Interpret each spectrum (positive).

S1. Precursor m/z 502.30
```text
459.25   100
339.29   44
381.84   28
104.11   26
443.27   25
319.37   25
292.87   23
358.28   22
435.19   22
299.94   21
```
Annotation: Ion formula probably C23H46NNaO7P+. A better scan would help confirm this. Observed at 6.4 min.

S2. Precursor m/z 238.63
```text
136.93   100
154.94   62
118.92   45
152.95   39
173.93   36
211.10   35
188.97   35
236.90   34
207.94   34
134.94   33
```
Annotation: Reads as inorganic or metal-containing ion. Observed at 6.4 min.

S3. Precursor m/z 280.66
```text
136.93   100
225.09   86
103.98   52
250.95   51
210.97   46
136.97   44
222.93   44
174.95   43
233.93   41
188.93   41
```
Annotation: Reads as inorganic or metal-containing ion. Observed at 6.4 min.

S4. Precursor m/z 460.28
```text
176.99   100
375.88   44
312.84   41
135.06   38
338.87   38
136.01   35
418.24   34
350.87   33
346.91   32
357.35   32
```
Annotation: Ion formula probably C21H44NNaO6P+. A better scan would help confirm this. Observed at 6.4 min.

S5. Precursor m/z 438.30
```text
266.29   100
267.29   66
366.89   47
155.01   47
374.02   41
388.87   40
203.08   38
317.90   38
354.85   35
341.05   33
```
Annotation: Ion formula probably C21H45NO6P+. A better scan would help confirm this. Observed at 6.4 min.

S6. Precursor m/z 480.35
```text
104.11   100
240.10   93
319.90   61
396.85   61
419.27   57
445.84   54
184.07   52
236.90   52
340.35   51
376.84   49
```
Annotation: Ion formula probably C24H51NO6P+. A better scan would help confirm this. Observed at 6.5 min.

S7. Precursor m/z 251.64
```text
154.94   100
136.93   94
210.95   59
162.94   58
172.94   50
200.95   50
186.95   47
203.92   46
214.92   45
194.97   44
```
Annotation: Reads as inorganic or metal-containing ion. Observed at 6.5 min.

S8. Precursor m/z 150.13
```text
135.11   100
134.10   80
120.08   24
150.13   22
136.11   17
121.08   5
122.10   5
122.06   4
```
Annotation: Ion formula probably C10H16N+. Observed at 6.5 min.

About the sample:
Sample origin: Homo sapiens
MS platform: maXis
Extract: ethyl acetate then methanol
Method: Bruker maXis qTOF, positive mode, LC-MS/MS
Clinical group: cystic fibrosis
Material: sputum
Study: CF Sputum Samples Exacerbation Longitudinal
